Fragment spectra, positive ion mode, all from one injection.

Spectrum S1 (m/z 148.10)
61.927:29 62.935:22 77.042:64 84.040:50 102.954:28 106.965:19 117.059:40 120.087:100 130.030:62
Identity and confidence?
Likely inorganic or metal-containing ion. This scan alone may not settle the call. tR 679 s.

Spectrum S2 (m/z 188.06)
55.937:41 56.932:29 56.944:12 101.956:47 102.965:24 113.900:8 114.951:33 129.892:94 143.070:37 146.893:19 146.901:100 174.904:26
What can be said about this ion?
Likely inorganic or metal-containing ion. This scan alone may not settle the call. tR 679 s.

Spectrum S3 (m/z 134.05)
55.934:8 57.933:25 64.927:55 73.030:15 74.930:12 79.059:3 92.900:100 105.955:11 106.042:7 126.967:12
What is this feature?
Likely inorganic or metal-containing ion. tR 679 s.

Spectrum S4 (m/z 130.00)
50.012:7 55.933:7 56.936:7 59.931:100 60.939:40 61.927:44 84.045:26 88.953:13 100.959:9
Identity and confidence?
Likely inorganic or metal-containing ion. This scan alone may not settle the call. tR 675 s.

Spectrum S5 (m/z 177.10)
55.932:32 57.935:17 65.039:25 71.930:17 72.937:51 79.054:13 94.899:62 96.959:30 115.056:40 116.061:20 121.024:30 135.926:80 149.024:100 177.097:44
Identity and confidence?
Fragments with one fitting formula: 79.054 C6H7+. tR 677 s.

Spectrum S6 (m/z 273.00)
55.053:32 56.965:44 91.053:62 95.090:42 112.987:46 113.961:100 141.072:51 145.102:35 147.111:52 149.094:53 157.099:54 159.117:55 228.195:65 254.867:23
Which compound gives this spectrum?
No annotation. tR 679 s.

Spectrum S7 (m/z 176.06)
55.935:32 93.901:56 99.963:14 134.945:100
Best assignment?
Likely inorganic or metal-containing ion. This scan alone may not settle the call. tR 679 s.

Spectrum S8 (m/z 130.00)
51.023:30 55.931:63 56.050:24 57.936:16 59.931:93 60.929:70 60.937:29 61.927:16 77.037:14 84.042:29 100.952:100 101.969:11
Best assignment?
Likely inorganic or metal-containing ion. tR 678 s.

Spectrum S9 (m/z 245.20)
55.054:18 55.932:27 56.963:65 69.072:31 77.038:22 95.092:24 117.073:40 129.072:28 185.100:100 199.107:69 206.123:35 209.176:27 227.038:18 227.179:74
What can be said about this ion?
Likely inorganic or metal-containing ion. This scan alone may not settle the call. tR 678 s.

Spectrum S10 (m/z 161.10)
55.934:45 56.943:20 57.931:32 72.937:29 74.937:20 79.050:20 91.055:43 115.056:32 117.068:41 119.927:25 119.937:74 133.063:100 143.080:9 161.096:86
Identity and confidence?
Likely inorganic or metal-containing ion. This scan alone may not settle the call. tR 680 s.

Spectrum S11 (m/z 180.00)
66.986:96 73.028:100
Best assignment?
Likely inorganic or metal-containing ion. This scan alone may not settle the call. tR 678 s.

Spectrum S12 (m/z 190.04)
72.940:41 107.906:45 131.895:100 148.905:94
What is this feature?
Likely inorganic or metal-containing ion. This scan alone may not settle the call. tR 676 s.

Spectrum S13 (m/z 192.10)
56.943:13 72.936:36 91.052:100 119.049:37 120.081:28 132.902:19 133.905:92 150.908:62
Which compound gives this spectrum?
Likely inorganic or metal-containing ion. This scan alone may not settle the call. tR 677 s.

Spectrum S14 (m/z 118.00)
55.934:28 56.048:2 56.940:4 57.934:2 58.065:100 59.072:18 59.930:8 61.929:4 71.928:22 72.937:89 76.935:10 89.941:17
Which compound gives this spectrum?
Likely inorganic or metal-containing ion. tR 680 s.

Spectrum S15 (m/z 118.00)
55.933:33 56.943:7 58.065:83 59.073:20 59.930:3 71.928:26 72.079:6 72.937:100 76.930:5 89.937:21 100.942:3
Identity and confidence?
Likely inorganic or metal-containing ion. tR 678 s.

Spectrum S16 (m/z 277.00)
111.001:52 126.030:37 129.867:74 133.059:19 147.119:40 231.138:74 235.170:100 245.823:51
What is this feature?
Likely inorganic or metal-containing ion. This scan alone may not settle the call. tR 678 s.

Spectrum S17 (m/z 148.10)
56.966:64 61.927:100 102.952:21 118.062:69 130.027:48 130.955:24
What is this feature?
Likely inorganic or metal-containing ion. This scan alone may not settle the call. tR 677 s.

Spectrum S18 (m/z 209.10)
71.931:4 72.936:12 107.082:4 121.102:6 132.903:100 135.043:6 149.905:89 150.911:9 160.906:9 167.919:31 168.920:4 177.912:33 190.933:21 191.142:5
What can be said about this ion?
Likely inorganic or metal-containing ion. tR 676 s.

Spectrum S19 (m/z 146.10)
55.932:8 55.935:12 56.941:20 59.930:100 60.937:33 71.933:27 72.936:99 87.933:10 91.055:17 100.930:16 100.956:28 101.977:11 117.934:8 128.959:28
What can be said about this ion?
Likely inorganic or metal-containing ion. tR 680 s.

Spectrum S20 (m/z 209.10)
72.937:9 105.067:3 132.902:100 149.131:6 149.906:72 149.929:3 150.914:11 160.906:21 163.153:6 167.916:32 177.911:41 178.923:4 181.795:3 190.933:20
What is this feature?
Likely inorganic or metal-containing ion. tR 678 s.

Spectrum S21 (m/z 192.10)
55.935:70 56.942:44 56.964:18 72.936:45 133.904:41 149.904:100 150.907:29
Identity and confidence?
Likely inorganic or metal-containing ion. This scan alone may not settle the call. tR 679 s.

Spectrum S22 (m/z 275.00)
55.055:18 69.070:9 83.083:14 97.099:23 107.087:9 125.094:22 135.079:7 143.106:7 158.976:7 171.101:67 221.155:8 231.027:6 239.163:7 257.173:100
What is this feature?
Fragments with one fitting formula: 69.070 C5H9+. tR 676 s.

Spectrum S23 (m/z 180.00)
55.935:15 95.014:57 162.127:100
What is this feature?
Likely inorganic or metal-containing ion. This scan alone may not settle the call. tR 675 s.

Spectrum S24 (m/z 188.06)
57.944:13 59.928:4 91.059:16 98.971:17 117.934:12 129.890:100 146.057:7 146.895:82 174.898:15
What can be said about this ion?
Likely inorganic or metal-containing ion. This scan alone may not settle the call. tR 676 s.

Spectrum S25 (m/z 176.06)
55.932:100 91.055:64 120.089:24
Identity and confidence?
Likely inorganic or metal-containing ion. This scan alone may not settle the call. tR 676 s.

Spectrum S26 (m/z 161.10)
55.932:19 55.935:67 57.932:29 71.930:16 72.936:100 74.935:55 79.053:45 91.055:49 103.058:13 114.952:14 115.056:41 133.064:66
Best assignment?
Likely inorganic or metal-containing ion. This scan alone may not settle the call. tR 677 s.

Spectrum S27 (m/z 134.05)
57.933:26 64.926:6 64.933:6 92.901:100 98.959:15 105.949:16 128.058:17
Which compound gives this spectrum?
Likely inorganic or metal-containing ion. tR 677 s.

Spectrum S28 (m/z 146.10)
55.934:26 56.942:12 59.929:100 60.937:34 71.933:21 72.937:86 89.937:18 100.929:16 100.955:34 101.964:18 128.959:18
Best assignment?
Likely inorganic or metal-containing ion. tR 677 s.

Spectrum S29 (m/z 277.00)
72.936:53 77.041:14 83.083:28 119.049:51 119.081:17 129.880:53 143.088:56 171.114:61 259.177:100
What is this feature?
Likely inorganic or metal-containing ion. This scan alone may not settle the call. tR 680 s.

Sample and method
Source: Mus musculus
Instrument: ABI Sciex 5600 TripleTOF
Material: serum
Genotype: wild type
Treatment: none (chow diet)
Sample: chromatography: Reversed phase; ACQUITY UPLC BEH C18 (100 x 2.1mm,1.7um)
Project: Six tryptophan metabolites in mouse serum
